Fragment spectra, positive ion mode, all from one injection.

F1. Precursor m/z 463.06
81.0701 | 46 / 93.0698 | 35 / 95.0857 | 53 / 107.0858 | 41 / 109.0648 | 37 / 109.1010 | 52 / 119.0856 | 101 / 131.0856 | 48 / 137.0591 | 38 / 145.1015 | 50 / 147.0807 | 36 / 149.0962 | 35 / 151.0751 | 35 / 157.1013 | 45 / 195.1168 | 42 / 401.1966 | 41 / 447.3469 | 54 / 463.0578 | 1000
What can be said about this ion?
By mass alone: 157.1013 C12H13+, 145.1015 C11H13+, 131.0856 C10H11+, 119.0856 C9H11+, 109.1010 C8H13+, 107.0858 C8H11+, 95.0857 C7H11+, 81.0701 C6H9+. tR 7.3 min.

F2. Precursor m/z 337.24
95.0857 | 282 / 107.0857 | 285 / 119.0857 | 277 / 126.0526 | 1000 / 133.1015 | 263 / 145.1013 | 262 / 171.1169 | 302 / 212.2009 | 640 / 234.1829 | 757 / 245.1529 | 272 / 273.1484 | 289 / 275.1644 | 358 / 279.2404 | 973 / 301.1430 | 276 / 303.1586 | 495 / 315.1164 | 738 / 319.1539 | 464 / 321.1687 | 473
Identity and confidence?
By mass alone: 145.1013 C11H13+, 133.1015 C10H13+, 119.0857 C9H11+, 107.0857 C8H11+, 95.0857 C7H11+. tR 7.1 min.

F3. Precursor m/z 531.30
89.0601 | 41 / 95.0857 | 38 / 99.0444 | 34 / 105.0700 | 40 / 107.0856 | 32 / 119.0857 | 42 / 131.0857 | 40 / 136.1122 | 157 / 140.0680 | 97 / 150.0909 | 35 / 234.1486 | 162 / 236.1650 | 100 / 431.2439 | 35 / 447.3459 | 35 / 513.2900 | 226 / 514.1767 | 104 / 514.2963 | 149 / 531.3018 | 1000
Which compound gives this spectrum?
By mass alone: 136.1122 C9H14N+, 131.0857 C10H11+, 119.0857 C9H11+, 107.0856 C8H11+, 105.0700 C8H9+, 99.0444 C5H7O2+, 95.0857 C7H11+, 89.0601 C4H9O2+. tR 7.3 min.

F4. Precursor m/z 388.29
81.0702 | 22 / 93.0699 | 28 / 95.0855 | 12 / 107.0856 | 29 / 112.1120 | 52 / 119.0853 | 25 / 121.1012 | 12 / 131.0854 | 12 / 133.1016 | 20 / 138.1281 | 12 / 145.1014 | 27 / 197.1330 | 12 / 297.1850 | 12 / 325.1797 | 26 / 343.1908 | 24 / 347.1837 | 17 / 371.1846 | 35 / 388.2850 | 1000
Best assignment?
By mass alone: 145.1014 C11H13+, 133.1016 C10H13+, 121.1012 C9H13+, 119.0853 C9H11+, 112.1120 C7H14N+, 107.0856 C8H11+, 93.0699 C7H9+, 81.0702 C6H9+. tR 7.2 min.

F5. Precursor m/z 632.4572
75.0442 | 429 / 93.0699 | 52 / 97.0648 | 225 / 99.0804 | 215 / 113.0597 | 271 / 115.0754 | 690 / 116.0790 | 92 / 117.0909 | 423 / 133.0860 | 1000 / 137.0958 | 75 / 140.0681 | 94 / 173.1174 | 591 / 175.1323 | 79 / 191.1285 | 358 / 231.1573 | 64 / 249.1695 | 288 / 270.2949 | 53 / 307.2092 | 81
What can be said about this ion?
By mass alone: 173.1174 C9H17O3+, 133.0860 C6H13O3+, 115.0754 C6H11O2+, 113.0597 C6H9O2+, 99.0804 C6H11O+, 97.0648 C6H9O+, 93.0699 C7H9+, 75.0442 C3H7O2+. tR 7.6 min.

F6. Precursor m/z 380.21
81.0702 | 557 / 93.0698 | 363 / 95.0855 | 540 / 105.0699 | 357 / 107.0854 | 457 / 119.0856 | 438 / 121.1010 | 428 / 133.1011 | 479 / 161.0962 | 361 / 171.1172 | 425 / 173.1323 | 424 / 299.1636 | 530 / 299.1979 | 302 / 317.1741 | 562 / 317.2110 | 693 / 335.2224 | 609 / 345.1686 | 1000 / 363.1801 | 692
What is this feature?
By mass alone: 173.1323 C13H17+, 171.1172 C13H15+, 133.1011 C10H13+, 121.1010 C9H13+, 119.0856 C9H11+, 107.0854 C8H11+, 95.0855 C7H11+, 81.0702 C6H9+. tR 7.8 min.

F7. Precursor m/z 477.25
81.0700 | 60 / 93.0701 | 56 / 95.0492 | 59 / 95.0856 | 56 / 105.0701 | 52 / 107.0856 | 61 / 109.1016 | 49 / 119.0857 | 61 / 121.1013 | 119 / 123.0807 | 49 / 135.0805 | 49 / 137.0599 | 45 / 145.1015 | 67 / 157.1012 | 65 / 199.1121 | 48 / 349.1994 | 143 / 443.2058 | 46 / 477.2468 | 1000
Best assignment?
By mass alone: 157.1012 C12H13+, 145.1015 C11H13+, 121.1013 C9H13+, 119.0857 C9H11+, 107.0856 C8H11+, 95.0856 C7H11+, 95.0492 C6H7O+, 81.0700 C6H9+. tR 7.5 min.

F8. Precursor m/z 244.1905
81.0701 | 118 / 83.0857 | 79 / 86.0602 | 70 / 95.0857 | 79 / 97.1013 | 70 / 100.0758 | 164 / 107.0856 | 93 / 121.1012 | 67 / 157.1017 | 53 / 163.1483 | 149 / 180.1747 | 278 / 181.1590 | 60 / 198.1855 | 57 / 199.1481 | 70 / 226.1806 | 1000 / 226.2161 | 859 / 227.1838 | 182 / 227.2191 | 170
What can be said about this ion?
By mass alone: 100.0758 C5H10NO+, 97.1013 C7H13+, 95.0857 C7H11+, 86.0602 C4H8NO+, 83.0857 C6H11+, 81.0701 C6H9+. tR 7.5 min.

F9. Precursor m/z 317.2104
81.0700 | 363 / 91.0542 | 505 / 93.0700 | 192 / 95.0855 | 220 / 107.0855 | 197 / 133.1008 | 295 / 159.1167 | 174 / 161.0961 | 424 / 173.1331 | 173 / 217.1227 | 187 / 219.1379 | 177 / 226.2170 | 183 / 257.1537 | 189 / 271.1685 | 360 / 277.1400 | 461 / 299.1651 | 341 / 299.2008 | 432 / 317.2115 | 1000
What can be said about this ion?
By mass alone: 173.1331 C13H17+, 159.1167 C12H15+, 133.1008 C10H13+, 107.0855 C8H11+, 95.0855 C7H11+, 93.0700 C7H9+, 91.0542 C7H7+, 81.0700 C6H9+. tR 8.1 min.

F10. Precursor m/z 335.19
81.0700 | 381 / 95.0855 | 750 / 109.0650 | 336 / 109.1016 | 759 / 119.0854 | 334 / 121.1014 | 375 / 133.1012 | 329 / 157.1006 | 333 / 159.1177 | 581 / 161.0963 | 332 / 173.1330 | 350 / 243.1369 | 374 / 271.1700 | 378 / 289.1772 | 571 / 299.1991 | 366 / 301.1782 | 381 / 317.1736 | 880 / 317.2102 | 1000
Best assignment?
By mass alone: 173.1330 C13H17+, 159.1177 C12H15+, 121.1014 C9H13+, 119.0854 C9H11+, 109.1016 C8H13+, 109.0650 C7H9O+, 95.0855 C7H11+, 81.0700 C6H9+. tR 8.1 min.

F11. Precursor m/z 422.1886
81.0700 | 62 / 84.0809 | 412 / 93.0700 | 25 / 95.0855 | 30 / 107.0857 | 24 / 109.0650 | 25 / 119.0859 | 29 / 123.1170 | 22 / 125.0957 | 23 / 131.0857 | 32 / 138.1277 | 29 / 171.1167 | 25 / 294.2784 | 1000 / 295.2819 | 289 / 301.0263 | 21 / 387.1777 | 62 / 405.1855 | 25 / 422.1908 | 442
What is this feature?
By mass alone: 84.0809 C5H10N+, 81.0700 C6H9+. tR 8.1 min.

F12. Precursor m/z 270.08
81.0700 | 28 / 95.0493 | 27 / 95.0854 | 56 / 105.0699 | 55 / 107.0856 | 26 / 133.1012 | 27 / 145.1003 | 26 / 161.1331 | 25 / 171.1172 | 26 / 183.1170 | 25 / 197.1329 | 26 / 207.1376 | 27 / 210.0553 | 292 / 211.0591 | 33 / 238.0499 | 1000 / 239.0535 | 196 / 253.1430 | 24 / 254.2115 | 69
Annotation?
By mass alone: 105.0699 C8H9+, 95.0854 C7H11+. tR 7.4 min.

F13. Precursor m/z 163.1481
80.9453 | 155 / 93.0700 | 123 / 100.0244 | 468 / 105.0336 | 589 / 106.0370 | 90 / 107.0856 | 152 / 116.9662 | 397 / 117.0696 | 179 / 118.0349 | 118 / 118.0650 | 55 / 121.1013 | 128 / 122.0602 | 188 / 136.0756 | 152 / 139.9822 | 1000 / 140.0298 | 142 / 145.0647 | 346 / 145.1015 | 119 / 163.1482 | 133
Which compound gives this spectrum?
By mass alone: 121.1013 C9H13+, 107.0856 C8H11+, 93.0700 C7H9+. tR 7.4 min.

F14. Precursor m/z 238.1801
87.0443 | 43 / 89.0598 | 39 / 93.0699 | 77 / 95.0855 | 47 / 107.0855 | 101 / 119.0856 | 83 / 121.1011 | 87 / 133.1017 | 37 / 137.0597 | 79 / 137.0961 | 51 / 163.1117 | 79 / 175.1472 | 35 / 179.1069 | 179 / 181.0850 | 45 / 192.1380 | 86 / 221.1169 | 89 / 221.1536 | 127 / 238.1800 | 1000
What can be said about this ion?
By mass alone: 137.0961 C9H13O+, 121.1011 C9H13+, 119.0856 C9H11+, 107.0855 C8H11+, 95.0855 C7H11+, 93.0699 C7H9+, 89.0598 C4H9O2+, 87.0443 C4H7O2+. tR 8.0 min.

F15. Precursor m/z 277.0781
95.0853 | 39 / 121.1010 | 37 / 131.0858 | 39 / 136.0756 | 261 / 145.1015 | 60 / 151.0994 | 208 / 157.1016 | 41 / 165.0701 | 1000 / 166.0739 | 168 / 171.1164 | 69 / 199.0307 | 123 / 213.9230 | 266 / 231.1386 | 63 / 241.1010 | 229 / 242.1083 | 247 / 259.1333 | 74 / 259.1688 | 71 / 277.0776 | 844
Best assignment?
Unassigned. tR 7.9 min.

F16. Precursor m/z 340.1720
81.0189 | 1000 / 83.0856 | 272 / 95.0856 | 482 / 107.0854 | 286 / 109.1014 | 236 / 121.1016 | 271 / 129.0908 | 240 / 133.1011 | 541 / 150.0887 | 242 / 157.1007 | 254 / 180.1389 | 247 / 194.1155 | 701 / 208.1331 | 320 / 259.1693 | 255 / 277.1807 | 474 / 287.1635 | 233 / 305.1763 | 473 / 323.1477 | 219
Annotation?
By mass alone: 157.1007 C12H13+, 133.1011 C10H13+, 121.1016 C9H13+, 109.1014 C8H13+, 107.0854 C8H11+, 95.0856 C7H11+, 83.0856 C6H11+. tR 7.9 min.

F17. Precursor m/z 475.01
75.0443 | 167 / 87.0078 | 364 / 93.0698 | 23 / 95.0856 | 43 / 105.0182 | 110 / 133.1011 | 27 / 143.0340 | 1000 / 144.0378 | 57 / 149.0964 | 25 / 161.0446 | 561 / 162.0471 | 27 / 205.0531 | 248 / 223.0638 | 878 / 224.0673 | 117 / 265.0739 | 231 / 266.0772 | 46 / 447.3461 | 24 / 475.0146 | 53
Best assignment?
By mass alone: 105.0182 C3H5O4+, 87.0078 C3H3O3+, 75.0443 C3H7O2+. tR 7.4 min.

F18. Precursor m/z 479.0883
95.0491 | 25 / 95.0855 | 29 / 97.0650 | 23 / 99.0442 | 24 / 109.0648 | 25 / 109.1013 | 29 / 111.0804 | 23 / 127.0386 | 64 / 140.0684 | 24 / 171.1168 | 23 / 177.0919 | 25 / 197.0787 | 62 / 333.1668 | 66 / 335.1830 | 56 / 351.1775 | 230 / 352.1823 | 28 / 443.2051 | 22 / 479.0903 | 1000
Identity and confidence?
By mass alone: 171.1168 C13H15+, 111.0804 C7H11O+, 109.1013 C8H13+, 109.0648 C7H9O+, 99.0442 C5H7O2+, 97.0650 C6H9O+, 95.0855 C7H11+, 95.0491 C6H7O+. tR 7.4 min.

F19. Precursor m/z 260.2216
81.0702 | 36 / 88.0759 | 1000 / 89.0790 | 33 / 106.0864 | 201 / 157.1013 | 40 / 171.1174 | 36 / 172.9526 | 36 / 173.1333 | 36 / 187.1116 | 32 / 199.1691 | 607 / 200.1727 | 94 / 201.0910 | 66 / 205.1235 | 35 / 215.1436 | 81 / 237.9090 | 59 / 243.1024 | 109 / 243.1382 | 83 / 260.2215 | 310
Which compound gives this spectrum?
By mass alone: 106.0864 C4H12NO2+, 88.0759 C4H10NO+. tR 7.7 min.

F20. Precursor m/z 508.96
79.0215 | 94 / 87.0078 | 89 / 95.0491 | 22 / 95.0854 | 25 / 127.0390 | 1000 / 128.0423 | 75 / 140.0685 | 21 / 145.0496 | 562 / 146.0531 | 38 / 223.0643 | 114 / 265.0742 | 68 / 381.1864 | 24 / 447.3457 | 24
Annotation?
By mass alone: 127.0390 C6H7O3+, 87.0078 C3H3O3+. tR 7.3 min.

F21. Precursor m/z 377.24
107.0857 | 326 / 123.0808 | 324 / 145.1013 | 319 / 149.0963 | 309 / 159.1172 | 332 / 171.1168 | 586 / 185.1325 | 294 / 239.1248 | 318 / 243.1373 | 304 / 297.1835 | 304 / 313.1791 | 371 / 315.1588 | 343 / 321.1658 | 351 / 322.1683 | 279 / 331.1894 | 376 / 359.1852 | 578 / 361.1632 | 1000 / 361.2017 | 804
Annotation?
By mass alone: 171.1168 C13H15+, 159.1172 C12H15+, 149.0963 C10H13O+, 145.1013 C11H13+, 123.0808 C8H11O+, 107.0857 C8H11+. tR 7.6 min.

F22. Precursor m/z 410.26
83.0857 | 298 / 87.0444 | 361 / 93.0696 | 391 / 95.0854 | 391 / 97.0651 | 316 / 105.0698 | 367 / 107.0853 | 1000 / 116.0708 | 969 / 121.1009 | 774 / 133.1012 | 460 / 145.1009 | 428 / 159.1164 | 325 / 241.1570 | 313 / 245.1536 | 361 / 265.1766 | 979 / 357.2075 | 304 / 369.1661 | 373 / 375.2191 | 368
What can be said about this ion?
By mass alone: 145.1009 C11H13+, 133.1012 C10H13+, 121.1009 C9H13+, 116.0708 C5H10NO2+, 107.0853 C8H11+, 105.0698 C8H9+, 95.0854 C7H11+, 93.0696 C7H9+. tR 8.1 min.

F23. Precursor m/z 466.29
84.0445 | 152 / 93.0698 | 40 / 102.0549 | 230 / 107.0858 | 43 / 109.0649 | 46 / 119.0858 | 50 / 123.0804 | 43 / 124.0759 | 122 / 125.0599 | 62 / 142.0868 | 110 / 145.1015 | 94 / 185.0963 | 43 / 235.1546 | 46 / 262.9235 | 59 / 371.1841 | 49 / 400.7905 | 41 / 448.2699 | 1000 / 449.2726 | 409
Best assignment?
By mass alone: 145.1015 C11H13+, 142.0868 C7H12NO2+, 125.0599 C7H9O2+, 124.0759 C7H10NO+, 119.0858 C9H11+, 102.0549 C4H8NO2+, 84.0445 C4H6NO+. tR 7.8 min.

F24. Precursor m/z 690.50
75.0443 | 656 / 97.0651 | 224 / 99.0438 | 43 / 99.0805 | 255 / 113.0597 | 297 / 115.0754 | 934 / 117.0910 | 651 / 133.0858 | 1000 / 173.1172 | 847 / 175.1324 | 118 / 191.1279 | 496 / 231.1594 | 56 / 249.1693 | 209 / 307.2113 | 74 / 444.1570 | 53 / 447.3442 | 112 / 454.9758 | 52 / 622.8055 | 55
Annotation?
By mass alone: 117.0910 C6H13O2+, 115.0754 C6H11O2+, 113.0597 C6H9O2+, 99.0805 C6H11O+, 97.0651 C6H9O+, 75.0443 C3H7O2+. tR 8.2 min.

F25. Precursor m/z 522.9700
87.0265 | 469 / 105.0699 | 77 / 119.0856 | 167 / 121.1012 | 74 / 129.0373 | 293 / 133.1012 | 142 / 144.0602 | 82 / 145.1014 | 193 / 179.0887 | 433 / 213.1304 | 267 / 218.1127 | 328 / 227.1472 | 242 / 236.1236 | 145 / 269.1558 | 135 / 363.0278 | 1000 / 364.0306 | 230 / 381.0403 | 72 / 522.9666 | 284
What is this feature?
By mass alone: 145.1014 C11H13+, 133.1012 C10H13+, 121.1012 C9H13+, 119.0856 C9H11+, 105.0699 C8H9+. tR 7.3 min.

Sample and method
Source given for the study: environmental samples
Acquired on: Q Exactive
Preparation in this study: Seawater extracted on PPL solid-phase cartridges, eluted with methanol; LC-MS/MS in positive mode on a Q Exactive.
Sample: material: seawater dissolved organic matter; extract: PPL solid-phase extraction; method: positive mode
Project: Marine DOM Hawaii K-Bay Survey
